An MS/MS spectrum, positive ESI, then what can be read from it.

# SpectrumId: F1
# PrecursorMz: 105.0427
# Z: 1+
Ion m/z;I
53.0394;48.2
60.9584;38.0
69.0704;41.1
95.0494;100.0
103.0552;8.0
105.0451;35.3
Fragments with one fitting formula: 53.0394 C4H5+. Eluted at 395 s.

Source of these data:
Mass spectrometer: Q Exactive Plus
Study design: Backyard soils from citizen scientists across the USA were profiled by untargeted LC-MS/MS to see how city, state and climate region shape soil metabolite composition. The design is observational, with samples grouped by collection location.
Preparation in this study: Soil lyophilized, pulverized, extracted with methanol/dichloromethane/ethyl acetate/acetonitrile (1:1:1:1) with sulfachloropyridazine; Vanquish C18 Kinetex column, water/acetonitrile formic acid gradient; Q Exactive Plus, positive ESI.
Setting: city: Binger
Extract: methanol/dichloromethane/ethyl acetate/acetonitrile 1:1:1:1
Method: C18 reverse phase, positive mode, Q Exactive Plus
State: OK
Material: backyard soil
Dataset: Universtiy of Oklahoma USA soils 2019
